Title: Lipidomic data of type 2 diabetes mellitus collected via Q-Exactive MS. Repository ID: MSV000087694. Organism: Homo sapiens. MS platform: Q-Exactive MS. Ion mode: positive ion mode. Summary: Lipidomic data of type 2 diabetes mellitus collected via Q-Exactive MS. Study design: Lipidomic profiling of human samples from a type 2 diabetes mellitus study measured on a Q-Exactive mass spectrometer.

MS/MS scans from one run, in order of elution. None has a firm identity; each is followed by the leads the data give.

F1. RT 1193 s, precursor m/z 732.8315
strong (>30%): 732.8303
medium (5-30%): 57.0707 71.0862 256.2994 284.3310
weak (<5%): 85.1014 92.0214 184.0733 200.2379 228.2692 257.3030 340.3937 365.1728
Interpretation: Low-mass fragments fit 85.1014 C6H13+, 71.0862 C5H11+.

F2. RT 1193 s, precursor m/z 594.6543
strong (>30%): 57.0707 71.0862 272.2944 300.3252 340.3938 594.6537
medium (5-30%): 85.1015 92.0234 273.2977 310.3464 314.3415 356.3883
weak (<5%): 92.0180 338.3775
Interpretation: Best ion formula, uncertain: C40H84NO+.

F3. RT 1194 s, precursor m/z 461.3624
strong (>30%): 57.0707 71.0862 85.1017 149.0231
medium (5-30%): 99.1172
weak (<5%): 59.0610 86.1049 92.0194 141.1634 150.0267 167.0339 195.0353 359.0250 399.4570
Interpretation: [M+H]+ of C29H48O4; a weak lead is CC(C)CCCCCCCCOC(=O)c1ccccc1C(=O)OCCCCCCCC(C)C or something close to it. Likely class: Benzene and substituted derivatives. Confidence 0.51.
Annotated peaks: 57.0707: C4H9+; 71.0862: C5H11+; 85.1017: C6H13+; 99.1172: C7H15+; 149.0231: C8H5O3+
Chance of each structure for C29H48O4 [M+H]+: CC(C)CCCCCCCCOC(=O)c1ccccc1C(=O)OCCCCCCCC(C)C 0.16; 1-O-decyl 2-O-undecyl benzene-1,2-dicarboxylate, CCCCCCCCCCCOC(=O)c1ccccc1C(=O)OCCCCCCCCCC 0.08; CC(C)CCCCCCCCCCOC(=O)c1ccccc1C(=O)OCCCCCC(C)C 0.05; 1-O-decyl 2-O-(9-methyldecyl) benzene-1,2-dicarboxylate, CCCCCCCCCCOC(=O)c1ccccc1C(=O)OCCCCCCCCC(C)C 0.04; 2-O-(8-methylnonyl) 1-O-undecyl benzene-1,2-dicarboxylate, CCCCCCCCCCCOC(=O)c1ccccc1C(=O)OCCCCCCCC(C)C 0.03; not listed 0.64

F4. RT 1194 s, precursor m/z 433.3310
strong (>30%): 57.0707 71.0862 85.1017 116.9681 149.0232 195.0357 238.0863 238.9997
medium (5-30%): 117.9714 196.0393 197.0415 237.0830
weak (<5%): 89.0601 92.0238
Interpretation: [M+H]+ of C27H44O4; a weak lead is 1-O-decyl 2-O-(7-methyloctyl) benzene-1,2-dicarboxylate, CCCCCCCCCCOC(=O)c1ccccc1C(=O)OCCCCCCC(C)C or something close to it. Confidence 0.51.
Annotated peaks: 57.0707: C4H9+; 71.0862: C5H11+; 85.1017: C6H13+; 149.0232: C8H5O3+
Chance of each structure for C27H44O4 [M+H]+: 2-O-decyl 1-O-nonyl benzene-1,2-dicarboxylate, CCCCCCCCCCOC(=O)c1ccccc1C(=O)OCCCCCCCCC 0.11; CC(C)CCCCCCCOC(=O)c1ccccc1C(=O)OCCCCCCC(C)C 0.05; 1-O-decyl 2-O-(7-methyloctyl) benzene-1,2-dicarboxylate, CCCCCCCCCCOC(=O)c1ccccc1C(=O)OCCCCCCC(C)C 0.04; not listed 0.80

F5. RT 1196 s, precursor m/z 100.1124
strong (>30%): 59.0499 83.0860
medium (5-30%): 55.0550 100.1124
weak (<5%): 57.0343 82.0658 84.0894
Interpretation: Ion formula C6H14N+; adduct and structure open. Some main peaks are unassigned, so the spectrum may be mixed.

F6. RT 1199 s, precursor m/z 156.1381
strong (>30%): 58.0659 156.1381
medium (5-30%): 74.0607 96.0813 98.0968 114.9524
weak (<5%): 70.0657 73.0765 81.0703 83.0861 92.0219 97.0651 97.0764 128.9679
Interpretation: Tentatively Triacetonamine, CC1(C)CC(=O)CC(C)(C)N1 (C9H17NO, [M+H]+). Confidence 0.65.
Annotated peaks: 58.0659: C3H8N+ (C6H10O lost); 70.0657: C4H8N+ (C5H10O lost); 74.0607: C3H8NO+ (C6H10 lost); 96.0813: C6H10N+ (C3H8O lost); 98.0968: C6H12N+ (C3H6O lost); 156.1381: C9H18NO+ (precursor)
Chance of each structure for C9H17NO [M+H]+: Triacetonamine, CC1(C)CC(=O)CC(C)(C)N1 0.65; not listed 0.35

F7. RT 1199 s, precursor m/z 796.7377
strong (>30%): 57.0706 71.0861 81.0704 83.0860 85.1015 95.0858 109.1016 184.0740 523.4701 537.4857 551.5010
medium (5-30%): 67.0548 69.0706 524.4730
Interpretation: Low-mass fragments fit 109.1016 C8H13+, 95.0858 C7H11+, 85.1015 C6H13+, 83.0860 C6H11+, 81.0704 C6H9+, 71.0861 C5H11+, 67.0548 C5H7+.

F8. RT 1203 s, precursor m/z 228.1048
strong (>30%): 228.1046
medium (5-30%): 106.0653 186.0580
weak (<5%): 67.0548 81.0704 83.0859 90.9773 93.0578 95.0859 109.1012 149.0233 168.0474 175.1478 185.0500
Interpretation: Best ion formula, uncertain: C11H18NO2S+. The call may need more than this one scan. Confidence 0.77.
Annotated peaks: 67.0548: C5H7+ (C6H11NO2S lost); 81.0704: C6H9+ (C5H9NO2S lost); 83.0859: C6H11+ (C5H7NO2S lost); 95.0859: C7H11+ (C4H7NO2S lost); 106.0653: C7H8N+ (C4H10O2S lost); 109.1012: C8H13+ (C3H5NO2S lost); 168.0474: C8H10NOS+ (C3H8O lost); 185.0500: C8H11NO2S+•; 186.0580: C8H12NO2S+ (C3H6 lost); 228.1046: C11H18NO2S+ (precursor)

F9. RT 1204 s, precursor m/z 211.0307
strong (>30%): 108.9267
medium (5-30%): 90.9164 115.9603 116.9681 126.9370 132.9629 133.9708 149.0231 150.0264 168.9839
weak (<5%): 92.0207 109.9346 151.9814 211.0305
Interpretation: Reads as inorganic or metal-containing ion. Confidence 0.80.

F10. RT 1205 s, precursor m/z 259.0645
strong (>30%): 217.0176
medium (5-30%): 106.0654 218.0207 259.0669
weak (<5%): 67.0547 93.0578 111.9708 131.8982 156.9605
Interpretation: Neutral losses: C3H6 to 217.0176. Low-mass fragments fit 106.0654 C7H8N+. Tentative formulas, best first: C10H13FN2O3P+ (75% of fragment height).

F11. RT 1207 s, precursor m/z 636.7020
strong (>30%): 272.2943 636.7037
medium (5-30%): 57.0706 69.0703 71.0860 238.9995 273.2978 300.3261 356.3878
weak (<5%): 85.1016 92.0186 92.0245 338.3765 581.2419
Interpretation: Best ion formula, uncertain: C43H90NO+.

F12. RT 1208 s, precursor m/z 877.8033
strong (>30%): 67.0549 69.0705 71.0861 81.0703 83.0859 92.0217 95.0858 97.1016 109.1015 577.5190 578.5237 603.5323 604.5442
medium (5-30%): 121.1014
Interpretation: Best ion formula, uncertain: C55H106NO6+.

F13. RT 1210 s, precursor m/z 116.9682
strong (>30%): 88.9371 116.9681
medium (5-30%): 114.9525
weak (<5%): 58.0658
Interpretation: Reads as inorganic or metal-containing ion. Confidence 0.80.

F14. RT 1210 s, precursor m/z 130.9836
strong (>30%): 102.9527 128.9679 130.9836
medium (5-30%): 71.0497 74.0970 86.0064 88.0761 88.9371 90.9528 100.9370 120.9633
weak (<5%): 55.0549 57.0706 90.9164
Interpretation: Neutral losses: C2H4 to 102.9527, C3H6 to 88.9371.

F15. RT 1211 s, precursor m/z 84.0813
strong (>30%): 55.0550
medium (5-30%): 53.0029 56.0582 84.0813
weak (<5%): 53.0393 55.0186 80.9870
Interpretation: Best ion formula, uncertain: C5H10N+. Confidence 0.85.
Annotated peaks: 53.0393: C4H5+ (CH5N lost); 55.0550: C4H7+ (CH3N lost); 84.0813: C5H10N+ (precursor)

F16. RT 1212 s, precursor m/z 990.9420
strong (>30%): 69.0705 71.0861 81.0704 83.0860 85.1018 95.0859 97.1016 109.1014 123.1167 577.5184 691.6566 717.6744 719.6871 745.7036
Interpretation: Ion formula C63H124NO6+; adduct and structure open. Likely class: Glycerolipids. Confidence 0.98.
Annotated peaks: 69.0705: C5H9+; 71.0861: C5H11+; 81.0704: C6H9+; 83.0860: C6H11+; 85.1018: C6H13+; 95.0859: C7H11+; 97.1016: C7H13+; 109.1014: C8H13+; 123.1167: C9H15+

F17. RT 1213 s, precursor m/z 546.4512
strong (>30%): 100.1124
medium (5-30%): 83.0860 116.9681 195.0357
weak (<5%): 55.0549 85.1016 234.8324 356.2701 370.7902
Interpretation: Tentative formulas, best first: C34H60NO4+ (59% of fragment height). Assuming C34H60NO4+: peaks explained: 100.1124 C6H14N+, 83.0860 C6H11+.

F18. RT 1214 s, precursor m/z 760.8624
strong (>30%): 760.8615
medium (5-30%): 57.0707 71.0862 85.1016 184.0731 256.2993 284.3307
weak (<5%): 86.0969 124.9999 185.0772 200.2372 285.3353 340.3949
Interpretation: Low-mass fragments fit 86.0969 C5H12N+, 85.1016 C6H13+, 71.0862 C5H11+.

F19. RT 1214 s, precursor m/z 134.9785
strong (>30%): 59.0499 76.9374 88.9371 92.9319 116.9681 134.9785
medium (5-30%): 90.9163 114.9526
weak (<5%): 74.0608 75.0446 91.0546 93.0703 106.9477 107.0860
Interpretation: Reads as inorganic or metal-containing ion. Confidence 0.80.

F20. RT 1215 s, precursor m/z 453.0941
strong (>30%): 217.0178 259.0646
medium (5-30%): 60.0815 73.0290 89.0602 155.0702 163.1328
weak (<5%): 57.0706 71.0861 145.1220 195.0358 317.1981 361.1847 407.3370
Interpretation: Low-mass fragments fit 163.1328 C8H19O3+, 155.0702 C8H11O3+, 89.0602 C4H9O2+, 73.0290 C3H5O2+.

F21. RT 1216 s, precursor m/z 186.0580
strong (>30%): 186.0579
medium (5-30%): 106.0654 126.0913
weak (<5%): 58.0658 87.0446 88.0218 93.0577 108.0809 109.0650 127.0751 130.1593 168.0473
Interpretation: Best ion formula, uncertain: C8H12NO2S+. The call may need more than this one scan. Confidence 0.84.
Annotated peaks: 58.0658: C3H8N+ (C5H4O2S lost); 87.0446: C4H7O2+ (C4H5NS lost); 88.0218: C3H6NS+ (C5H6O2 lost); 93.0577: C6H7N+•; 106.0654: C7H8N+ (CH4O2S lost); 109.0650: C7H9O+ (CH3NOS lost); 126.0913: C7H12NO+ (COS lost); 127.0751: C7H11O2+ (CHNS lost); 168.0473: C8H10NOS+ (H2O lost); 186.0579: C8H12NO2S+ (precursor)

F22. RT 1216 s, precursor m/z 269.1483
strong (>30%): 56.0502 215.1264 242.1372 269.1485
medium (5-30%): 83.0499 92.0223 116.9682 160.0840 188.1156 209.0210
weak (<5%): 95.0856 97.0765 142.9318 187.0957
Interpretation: Neutral losses: HCN to 242.1372. Low-mass fragments fit 83.0499 C5H7O+.

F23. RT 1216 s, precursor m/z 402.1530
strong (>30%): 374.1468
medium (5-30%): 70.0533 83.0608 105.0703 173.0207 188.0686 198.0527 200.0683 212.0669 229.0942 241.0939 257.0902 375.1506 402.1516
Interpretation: Low-mass fragments fit 105.0703 C8H9+, 83.0608 C4H7N2+.

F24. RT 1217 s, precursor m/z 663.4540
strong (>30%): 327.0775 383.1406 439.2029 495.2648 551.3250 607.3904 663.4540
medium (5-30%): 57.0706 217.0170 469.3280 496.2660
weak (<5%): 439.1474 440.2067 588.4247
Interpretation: Ion formula C42H64O4P+; adduct and structure open.

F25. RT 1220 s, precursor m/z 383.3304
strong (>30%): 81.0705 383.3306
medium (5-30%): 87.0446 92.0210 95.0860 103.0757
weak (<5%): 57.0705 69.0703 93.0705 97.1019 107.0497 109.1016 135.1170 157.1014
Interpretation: Likely formula C27H42O ([M+H]+, ion C27H43O+). Likely class: Steroids and steroid derivatives. Confidence 0.73.
Annotated peaks: 57.0705: C4H9+; 69.0703: C5H9+; 81.0705: C6H9+; 93.0705: C7H9+; 95.0860: C7H11+; 97.1019: C7H13+; 107.0497: C7H7O+; 109.1016: C8H13+; 135.1170: C10H15+; 157.1014: C12H13+; 383.3306: C27H43O+ (precursor)
Chance of each structure for C27H42O [M+H]+: 3,5-cholestadien-7-one, CC(C)CCCC(C)C1CCC2C3C(=O)C=C4C=CCCC4(C)C3CCC12C 0.38; CC(C)CCCC(C)C1CCC2C3=CC=C4CC(=O)CCC4(C)C3CCC21C 0.13; CC(C)CCCC(C)C1CCC2C3C(C=O)=C4C=CCCC4(C)C3CCC12C 0.06; CC(C)CCCC(C)C1CCC2C3CC(=O)C4=CC=CCC4(C)C3CCC12C 0.03; not listed 0.40

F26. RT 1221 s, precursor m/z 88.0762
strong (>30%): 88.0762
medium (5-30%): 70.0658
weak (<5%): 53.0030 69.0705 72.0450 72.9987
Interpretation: Ion formula C4H10NO+; adduct and structure open. Confidence 0.92.
Annotated peaks: 70.0658: C4H8N+ (H2O lost); 72.0450: C3H6NO+ (CH4 lost); 88.0762: C4H10NO+ (precursor)
Chance of each structure: Diethanolamine, OCCNCCO as [M+H-H2O]+ 0.28; 1,2-dimethylaziridin-2-ol, CN1CC1(C)O as [M+H]+ 0.05; 2-(1-Aziridinyl)ethanol, OCCN1CC1 as [M+H]+ 0.04; not listed 0.63

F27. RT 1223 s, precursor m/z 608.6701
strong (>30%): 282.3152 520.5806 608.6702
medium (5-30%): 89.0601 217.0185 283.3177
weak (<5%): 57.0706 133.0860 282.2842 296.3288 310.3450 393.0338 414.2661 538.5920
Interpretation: Best ion formula, uncertain: C41H86NO+. Confidence 0.88.
Annotated peaks: 57.0706: C4H9+; 282.3152: C19H40N+; 608.6702: C41H86NO+ (precursor)

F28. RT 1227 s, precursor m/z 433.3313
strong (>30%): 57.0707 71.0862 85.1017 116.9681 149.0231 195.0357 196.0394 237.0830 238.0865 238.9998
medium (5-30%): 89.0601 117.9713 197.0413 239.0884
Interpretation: [M+H]+ of C27H44O4; a weak lead is 1-O-decyl 2-O-(7-methyloctyl) benzene-1,2-dicarboxylate, CCCCCCCCCCOC(=O)c1ccccc1C(=O)OCCCCCCC(C)C or something close to it. Confidence 0.51.
Annotated peaks: 57.0707: C4H9+; 71.0862: C5H11+; 85.1017: C6H13+; 149.0231: C8H5O3+
Chance of each structure for C27H44O4 [M+H]+: 2-O-decyl 1-O-nonyl benzene-1,2-dicarboxylate, CCCCCCCCCCOC(=O)c1ccccc1C(=O)OCCCCCCCCC 0.11; CC(C)CCCCCCCOC(=O)c1ccccc1C(=O)OCCCCCCC(C)C 0.05; 1-O-decyl 2-O-(7-methyloctyl) benzene-1,2-dicarboxylate, CCCCCCCCCCOC(=O)c1ccccc1C(=O)OCCCCCCC(C)C 0.04; not listed 0.80

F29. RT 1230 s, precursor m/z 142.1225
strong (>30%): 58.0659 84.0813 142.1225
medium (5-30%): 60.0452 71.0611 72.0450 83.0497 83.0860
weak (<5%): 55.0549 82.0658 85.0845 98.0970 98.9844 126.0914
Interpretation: Likely formula C8H15NO ([M+H]+, ion C8H16NO+). Confidence 0.71.
Annotated peaks: 58.0659: C3H8N+ (C5H8O lost); 60.0452: C2H6NO+ (C6H10 lost); 72.0450: C3H6NO+ (C5H10 lost); 83.0497: C5H7O+ (C3H9N lost); 83.0860: C6H11+ (C2H5NO lost); 84.0813: C5H10N+ (C3H6O lost); 142.1225: C8H16NO+ (precursor)
